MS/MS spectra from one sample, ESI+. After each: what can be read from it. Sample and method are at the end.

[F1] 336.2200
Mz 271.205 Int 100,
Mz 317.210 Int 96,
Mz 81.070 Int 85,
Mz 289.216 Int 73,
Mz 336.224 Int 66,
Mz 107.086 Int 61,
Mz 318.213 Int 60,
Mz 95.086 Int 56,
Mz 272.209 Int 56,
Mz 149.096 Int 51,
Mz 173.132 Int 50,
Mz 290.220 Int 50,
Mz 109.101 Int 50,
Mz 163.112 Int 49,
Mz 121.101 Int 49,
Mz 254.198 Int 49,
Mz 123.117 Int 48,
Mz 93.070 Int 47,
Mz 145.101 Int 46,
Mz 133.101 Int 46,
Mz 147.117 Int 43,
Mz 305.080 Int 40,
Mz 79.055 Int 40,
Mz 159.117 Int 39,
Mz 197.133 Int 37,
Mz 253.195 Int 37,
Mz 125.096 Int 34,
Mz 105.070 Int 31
Fragments with one fitting formula: 173.132 C13H17+, 147.117 C11H15+, 145.101 C11H13+, 133.101 C10H13+, 125.096 C8H13O+, 123.117 C9H15+, 121.101 C9H13+, 109.101 C8H13+, 107.086 C8H11+, 105.070 C8H9+, 95.086 C7H11+, 93.070 C7H9+, 81.070 C6H9+. Formula: undetermined. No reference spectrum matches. Elutes at 4.5 min.

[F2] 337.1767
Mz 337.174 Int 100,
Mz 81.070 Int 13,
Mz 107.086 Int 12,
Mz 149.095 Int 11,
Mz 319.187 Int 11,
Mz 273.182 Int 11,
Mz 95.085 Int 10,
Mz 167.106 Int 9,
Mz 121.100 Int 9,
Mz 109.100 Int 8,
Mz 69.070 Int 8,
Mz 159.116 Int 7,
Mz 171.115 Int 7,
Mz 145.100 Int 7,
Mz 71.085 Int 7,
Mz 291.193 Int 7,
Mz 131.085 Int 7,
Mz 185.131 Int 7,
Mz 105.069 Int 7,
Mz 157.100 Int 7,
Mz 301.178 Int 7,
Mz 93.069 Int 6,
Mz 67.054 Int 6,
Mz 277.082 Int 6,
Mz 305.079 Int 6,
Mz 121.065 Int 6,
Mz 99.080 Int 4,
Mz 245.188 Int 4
Fragments with one fitting formula: 121.065 C8H9O+, 107.086 C8H11+, 95.085 C7H11+, 93.069 C7H9+, 81.070 C6H9+, 71.085 C5H11+, 69.070 C5H9+, 67.054 C5H7+. Formula: undetermined. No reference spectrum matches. Elutes at 4.6 min.

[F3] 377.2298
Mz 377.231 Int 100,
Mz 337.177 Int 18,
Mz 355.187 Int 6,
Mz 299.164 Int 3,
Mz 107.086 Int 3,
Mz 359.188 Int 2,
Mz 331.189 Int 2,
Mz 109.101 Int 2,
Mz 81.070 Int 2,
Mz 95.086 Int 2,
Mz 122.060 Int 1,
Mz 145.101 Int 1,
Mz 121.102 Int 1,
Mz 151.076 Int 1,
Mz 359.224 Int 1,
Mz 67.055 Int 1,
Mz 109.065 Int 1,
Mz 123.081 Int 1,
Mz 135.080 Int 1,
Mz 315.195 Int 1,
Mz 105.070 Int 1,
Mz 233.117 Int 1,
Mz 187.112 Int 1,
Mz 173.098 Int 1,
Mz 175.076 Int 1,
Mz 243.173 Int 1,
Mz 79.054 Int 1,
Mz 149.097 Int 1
Best ion formula, uncertain: C20H34NaO5+. A better scan would help confirm this. Elutes at 4.6 min.

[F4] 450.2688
Mz 245.138 Int 100 "C12H21O5+",
Mz 227.128 Int 80 "C12H19O4+",
Mz 125.096 Int 61 "C8H13O+",
Mz 189.112 Int 58 "C9H17O4+",
Mz 97.101 Int 36 "C7H13+",
Mz 415.233 Int 29 "C21H35O8+ loss of H2O + NH3",
Mz 137.060 Int 24 "C8H9O2+",
Mz 171.101 Int 18 "C9H15O3+",
Mz 397.222 Int 17 "C21H33O7+ loss of 2 H2O + NH3",
Mz 192.066 Int 13 "C10H10NO3+",
Mz 107.086 Int 12 "C8H11+",
Mz 203.107 Int 12 "C13H15O2+",
Mz 81.070 Int 12 "C6H9+",
Mz 67.055 Int 12 "C5H7+",
Mz 109.101 Int 12 "C8H13+",
Mz 83.086 Int 11 "C6H11+",
Mz 79.054 Int 11 "C6H7+",
Mz 246.141 Int 7,
Mz 229.143 Int 5 "C12H21O4+",
Mz 119.086 Int 5 "C9H11+",
Mz 93.070 Int 5 "C7H9+",
Mz 95.085 Int 5 "C7H11+",
Mz 121.101 Int 5 "C9H13+",
Mz 55.055 Int 4 "C4H7+",
Mz 57.034 Int 4 "C3H5O+",
Mz 369.113 Int 4,
Mz 135.080 Int 4,
Mz 199.814 Int 4
Best ion formula, uncertain: C21H40NO9+. Elutes at 4.6 min.

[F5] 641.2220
Mz 181.049 Int 100 "C9H9O4+",
Mz 167.070 Int 76 "C9H11O3+",
Mz 173.060 Int 33 "C11H9O2+",
Mz 385.128 Int 16 "C21H21O7+",
Mz 233.081 Int 12 "C13H13O4+",
Mz 205.086 Int 12 "C12H13O3+",
Mz 145.065 Int 9 "C10H9O+",
Mz 235.096 Int 7 "C13H15O4+",
Mz 417.154 Int 7 "C22H25O8+",
Mz 387.143 Int 6 "C21H23O7+",
Mz 107.049 Int 5 "C7H7O+",
Mz 357.134 Int 5 "C20H21O6+",
Mz 415.139 Int 5 "C22H23O8+",
Mz 416.147 Int 5,
Mz 225.075 Int 4 "C11H13O5+",
Mz 191.070 Int 4 "C11H11O3+",
Mz 137.060 Int 4 "C8H9O2+",
Mz 201.055 Int 3,
Mz 117.070 Int 2,
Mz 148.052 Int 2,
Mz 386.133 Int 2,
Mz 168.074 Int 2,
Mz 195.065 Int 2,
Mz 207.065 Int 2
Likely formula C33H36O13 ([M+H]+, ion C33H37O13+). Likely class: Furanoid lignans. Elutes at 4.5 min.

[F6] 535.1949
Mz 137.060 Int 100 "C8H9O2+",
Mz 309.111 Int 29 "C19H17O4+",
Mz 337.106 Int 19 "C20H17O5+",
Mz 177.055 Int 18 "C10H9O3+",
Mz 121.028 Int 12 "C7H5O2+",
Mz 203.070 Int 10 "C12H11O3+",
Mz 351.123 Int 9 "C21H19O5+",
Mz 161.060 Int 9 "C10H9O2+",
Mz 175.075 Int 9 "C11H11O2+",
Mz 191.070 Int 9 "C11H11O3+",
Mz 131.049 Int 8 "C9H7O+",
Mz 487.174 Int 8 "C29H27O7+ loss of CH4O2",
Mz 469.164 Int 8 "C29H25O6+ loss of CH6O3",
Mz 277.086 Int 8 "C18H13O3+",
Mz 285.112 Int 8 "C17H17O4+",
Mz 455.150 Int 7 "C28H23O6+ loss of C2H8O3",
Mz 167.070 Int 7 "C9H11O3+",
Mz 283.096 Int 7 "C17H15O4+",
Mz 265.085 Int 7 "C17H13O3+",
Mz 333.112 Int 7 "C21H17O4+",
Mz 363.124 Int 7,
Mz 151.076 Int 6 "C9H11O2+",
Mz 427.154 Int 6 "C27H23O5+",
Mz 319.095 Int 6,
Mz 149.059 Int 6 "C9H9O2+",
Mz 145.028 Int 6 "C9H5O2+",
Mz 119.049 Int 5 "C8H7O+",
Mz 297.111 Int 5
[M+H]+ of C30H30O9; a weak lead is COc1cc(C2Oc3c(OC)cc(C4Oc5c(OC)cc(C=CC=O)cc5C4CO)cc3C2CO)ccc1O or something close to it. Elutes at 4.4 min.
Ranked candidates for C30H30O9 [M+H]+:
  COc1cc(C2Oc3c(OC)cc(C4Oc5c(OC)cc(C=CC=O)cc5C4CO)cc3C2CO)ccc1O 0.25
  other 0.75

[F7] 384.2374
Mz 257.190 Int 100 "C18H25O+",
Mz 285.184 Int 40 "C19H25O2+ loss of CH9NO4",
Mz 171.117 Int 38 "C13H15+",
Mz 303.194 Int 23 "C19H27O3+ loss of CH7NO3",
Mz 109.101 Int 20 "C8H13+",
Mz 321.205 Int 18 "C19H29O4+ loss of CH5NO2",
Mz 95.086 Int 16 "C7H11+",
Mz 275.200 Int 15 "C18H27O2+",
Mz 331.191 Int 15 "C20H27O4+ loss of 2 H2O + NH3",
Mz 217.122 Int 14,
Mz 239.180 Int 14 "C18H23+",
Mz 293.211 Int 13 "C18H29O3+ loss of C2H5NO3",
Mz 215.143 Int 13,
Mz 93.070 Int 13 "C7H9+",
Mz 349.200 Int 12 "C20H29O5+ loss of H2O + NH3",
Mz 67.054 Int 12 "C5H7+",
Mz 71.086 Int 11 "C5H11+",
Mz 323.091 Int 11,
Mz 107.086 Int 10 "C8H11+",
Mz 258.193 Int 10,
Mz 173.133 Int 10 "C13H17+",
Mz 99.081 Int 10 "C6H11O+",
Mz 81.070 Int 10 "C6H9+",
Mz 83.086 Int 9 "C6H11+",
Mz 159.116 Int 9 "C12H15+",
Mz 133.101 Int 9 "C10H13+",
Mz 167.107 Int 9 "C10H15O2+",
Mz 125.096 Int 8 "C8H13O+"
Likely formula C20H30O6 ([M+NH4]+, ion C20H34NO6+). Elutes at 4.5 min.

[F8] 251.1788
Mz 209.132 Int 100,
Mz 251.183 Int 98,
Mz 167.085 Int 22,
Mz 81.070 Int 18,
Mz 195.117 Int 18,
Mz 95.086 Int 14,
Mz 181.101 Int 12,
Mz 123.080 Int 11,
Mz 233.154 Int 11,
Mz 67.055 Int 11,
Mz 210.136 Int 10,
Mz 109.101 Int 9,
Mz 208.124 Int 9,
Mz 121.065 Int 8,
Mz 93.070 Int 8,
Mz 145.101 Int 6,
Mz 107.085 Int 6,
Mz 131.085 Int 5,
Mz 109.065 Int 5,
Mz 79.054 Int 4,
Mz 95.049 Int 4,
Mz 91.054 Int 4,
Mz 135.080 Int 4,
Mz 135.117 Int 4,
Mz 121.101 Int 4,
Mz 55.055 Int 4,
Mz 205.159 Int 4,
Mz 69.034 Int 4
Mass differences fit C3H6 to 209.132, C4H8 to 195.117. Formula candidates: C19H23+ 0.81. If C19H23+: assigned ions: 209.132 C16H17+, 195.117 C15H15+, 181.101 C14H13+, 167.085 C13H11+, 145.101 C11H13+, 135.117 C10H15+, 131.085 C10H11+, 121.101 C9H13+, 109.101 C8H13+, 107.085 C8H11+, 95.086 C7H11+, 93.070 C7H9+, 91.054 C7H7+, 81.070 C6H9+, 79.054 C6H7+, 67.055 C5H7+. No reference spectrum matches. Elutes at 4.5 min.

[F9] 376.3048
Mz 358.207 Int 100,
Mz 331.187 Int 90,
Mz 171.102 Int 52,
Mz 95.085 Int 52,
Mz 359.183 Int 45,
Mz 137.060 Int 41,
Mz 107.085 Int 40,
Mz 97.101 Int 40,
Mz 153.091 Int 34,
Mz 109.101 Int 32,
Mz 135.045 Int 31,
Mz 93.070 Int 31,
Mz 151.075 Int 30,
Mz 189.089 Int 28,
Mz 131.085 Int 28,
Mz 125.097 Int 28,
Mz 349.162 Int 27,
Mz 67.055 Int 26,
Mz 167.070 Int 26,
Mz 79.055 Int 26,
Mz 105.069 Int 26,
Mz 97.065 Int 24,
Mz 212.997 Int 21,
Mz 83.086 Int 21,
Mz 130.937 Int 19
Fragments with one fitting formula: 171.102 C9H15O3+, 167.070 C9H11O3+, 153.091 C9H13O2+, 131.085 C10H11+, 125.097 C8H13O+, 109.101 C8H13+, 107.085 C8H11+, 105.069 C8H9+, 97.101 C7H13+, 97.065 C6H9O+, 95.085 C7H11+, 93.070 C7H9+, 83.086 C6H11+, 79.055 C6H7+. Formula: undetermined. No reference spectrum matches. Elutes at 4.4 min.

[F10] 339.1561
Mz 321.144 Int 100,
Mz 105.070 Int 68 "C8H9+",
Mz 339.158 Int 67 "precursor",
Mz 307.096 Int 49,
Mz 299.163 Int 44 "C19H23O3+ loss of HNaO",
Mz 95.085 Int 41 "C7H11+",
Mz 123.080 Int 40 "C8H11O+",
Mz 113.060 Int 34 "C6H9O2+",
Mz 253.158 Int 28 "C18H21O+ loss of CH3NaO3",
Mz 107.049 Int 27 "C7H7O+",
Mz 151.075 Int 26 "C9H11O2+",
Mz 81.070 Int 23 "C6H9+",
Mz 279.101 Int 23,
Mz 79.054 Int 22 "C6H7+",
Mz 177.055 Int 21 "C10H9O3+",
Mz 91.054 Int 20 "C7H7+",
Mz 93.070 Int 20 "C7H9+",
Mz 67.055 Int 19 "C5H7+",
Mz 137.060 Int 18 "C8H9O2+",
Mz 155.085 Int 17 "C12H11+",
Mz 133.065 Int 16 "C9H9O+",
Mz 107.085 Int 16 "C8H11+",
Mz 163.112 Int 15 "C11H15O+",
Mz 227.128 Int 14 "C12H19O4+",
Mz 311.127 Int 14,
Mz 109.065 Int 13 "C7H9O+",
Mz 95.049 Int 13 "C6H7O+",
Mz 145.101 Int 13 "C11H13+"
Best ion formula, uncertain: C19H24NaO4+. This ion alone may not settle the call. Elutes at 4.6 min.

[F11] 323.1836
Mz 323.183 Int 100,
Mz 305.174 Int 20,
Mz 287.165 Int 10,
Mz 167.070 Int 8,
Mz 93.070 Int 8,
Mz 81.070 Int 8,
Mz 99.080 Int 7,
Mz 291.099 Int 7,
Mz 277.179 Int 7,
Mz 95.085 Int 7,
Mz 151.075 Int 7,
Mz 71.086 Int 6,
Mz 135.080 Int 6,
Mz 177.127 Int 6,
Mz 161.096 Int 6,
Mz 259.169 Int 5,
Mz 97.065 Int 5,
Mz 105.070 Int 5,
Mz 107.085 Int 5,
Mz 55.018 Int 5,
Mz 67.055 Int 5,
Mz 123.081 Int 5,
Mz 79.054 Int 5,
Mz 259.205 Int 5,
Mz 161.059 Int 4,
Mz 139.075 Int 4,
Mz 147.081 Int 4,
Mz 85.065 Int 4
Mass differences fit H2O to 305.174, CH2O2 to 277.179, C6H10O4 to 177.127. Fragments with one fitting formula: 151.075 C9H11O2+, 139.075 C8H11O2+, 135.080 C9H11O+, 123.081 C8H11O+, 107.085 C8H11+, 105.070 C8H9+, 99.080 C6H11O+, 97.065 C6H9O+, 95.085 C7H11+, 93.070 C7H9+, 85.065 C5H9O+, 81.070 C6H9+, 79.054 C6H7+, 71.086 C5H11+, 67.055 C5H7+, 55.018 C3H3O+. Formula: undetermined. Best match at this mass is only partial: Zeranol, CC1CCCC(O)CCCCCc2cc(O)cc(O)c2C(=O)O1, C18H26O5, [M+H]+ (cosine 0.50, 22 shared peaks). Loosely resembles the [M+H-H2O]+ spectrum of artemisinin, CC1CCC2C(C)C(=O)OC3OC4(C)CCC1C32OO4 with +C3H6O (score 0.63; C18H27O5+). Elutes at 4.4 min.

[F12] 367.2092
Mz 367.209 Int 100 "precursor",
Mz 149.096 Int 14 "C10H13O+",
Mz 167.107 Int 12 "C10H15O2+",
Mz 107.085 Int 11 "C8H11+",
Mz 349.199 Int 8 "C18H30NaO5+ loss of H2O",
Mz 335.092 Int 7,
Mz 303.195 Int 7,
Mz 275.200 Int 6 "C18H27O2+ loss of H5NaO4",
Mz 95.085 Int 4 "C7H11+",
Mz 93.070 Int 4 "C7H9+",
Mz 71.086 Int 4 "C5H11+",
Mz 189.164 Int 4 "C14H21+",
Mz 121.101 Int 4 "C9H13+",
Mz 133.101 Int 3 "C10H13+",
Mz 99.080 Int 3 "C6H11O+",
Mz 109.101 Int 3 "C8H13+",
Mz 81.070 Int 3 "C6H9+",
Mz 155.107 Int 3 "C9H15O2+",
Mz 67.054 Int 3 "C5H7+",
Mz 285.185 Int 3,
Mz 115.039 Int 3 "C5H7O3+",
Mz 181.086 Int 2 "C10H13O3+",
Mz 219.138 Int 2,
Mz 321.205 Int 2,
Mz 159.117 Int 2 "C12H15+",
Mz 151.111 Int 2 "C10H15O+",
Mz 307.095 Int 2,
Mz 123.117 Int 2 "C9H15+"
Best ion formula, uncertain: C18H32NaO6+. This spectrum alone may not be enough to confirm it. Elutes at 4.5 min.

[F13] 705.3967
Mz 373.198 Int 100 "C20H30NaO5+",
Mz 375.154 Int 71,
Mz 355.187 Int 40,
Mz 374.202 Int 35,
Mz 375.210 Int 30 "C29H27+",
Mz 337.177 Int 20 "C20H26NaO3+",
Mz 353.173 Int 17 "C20H26NaO4+",
Mz 376.158 Int 5,
Mz 371.178 Int 4,
Mz 340.852 Int 3,
Mz 533.885 Int 3,
Mz 581.171 Int 3
Best ion formula, uncertain: C40H58NaO9+. This ion alone may not settle the call. Elutes at 4.6 min.

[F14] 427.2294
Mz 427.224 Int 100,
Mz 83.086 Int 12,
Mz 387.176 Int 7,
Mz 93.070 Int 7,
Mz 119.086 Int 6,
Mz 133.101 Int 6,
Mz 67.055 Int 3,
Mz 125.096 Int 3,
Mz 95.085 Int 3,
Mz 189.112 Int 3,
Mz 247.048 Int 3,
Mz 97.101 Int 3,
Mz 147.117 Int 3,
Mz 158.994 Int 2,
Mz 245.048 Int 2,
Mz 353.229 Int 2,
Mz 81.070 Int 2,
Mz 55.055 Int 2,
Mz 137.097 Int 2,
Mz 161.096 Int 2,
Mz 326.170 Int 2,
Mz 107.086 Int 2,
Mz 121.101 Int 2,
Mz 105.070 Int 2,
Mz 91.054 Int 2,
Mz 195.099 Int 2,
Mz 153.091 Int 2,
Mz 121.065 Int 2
Mass differences fit C2H2O3 to 353.229. Fragments with one fitting formula: 153.091 C9H13O2+, 147.117 C11H15+, 133.101 C10H13+, 125.096 C8H13O+, 121.101 C9H13+, 119.086 C9H11+, 107.086 C8H11+, 105.070 C8H9+, 97.101 C7H13+, 95.085 C7H11+, 93.070 C7H9+, 91.054 C7H7+, 83.086 C6H11+, 81.070 C6H9+, 67.055 C5H7+. Formula: undetermined. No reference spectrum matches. Elutes at 4.5 min.

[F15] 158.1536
Mz 158.154 Int 100 "precursor",
Mz 102.091 Int 43 "C5H12NO+ loss of C4H8",
Mz 131.085 Int 16,
Mz 57.070 Int 10 "C4H9+",
Mz 117.070 Int 8,
Mz 117.959 Int 7,
Mz 91.054 Int 5,
Mz 129.070 Int 3,
Mz 69.070 Int 3 "C5H9+ loss of C4H11NO",
Mz 105.070 Int 3,
Mz 142.078 Int 2,
Mz 76.933 Int 2,
Mz 95.086 Int 2 "C7H11+ loss of C2H9NO",
Mz 135.970 Int 2,
Mz 149.096 Int 2,
Mz 128.950 Int 2,
Mz 144.094 Int 2,
Mz 55.055 Int 2 "C4H7+",
Mz 81.070 Int 2 "C6H9+ loss of C3H11NO",
Mz 79.054 Int 2 "C6H7+ loss of C3H13NO",
Mz 116.107 Int 2 "C6H14NO+ loss of C3H6",
Mz 67.055 Int 2,
Mz 93.070 Int 2,
Mz 97.065 Int 2,
Mz 55.935 Int 1,
Mz 116.062 Int 1,
Mz 83.049 Int 1,
Mz 103.095 Int 1
Likely formula C9H19NO ([M+H]+, ion C9H20NO+). A better scan would help confirm this. Elutes at 4.6 min.

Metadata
Mass spectrometer: Q Exactive
Preparation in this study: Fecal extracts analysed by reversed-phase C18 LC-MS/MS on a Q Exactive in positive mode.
Sample metadata: run type: medium control
Title: ONR Primary - Rat - fecal
MassIVE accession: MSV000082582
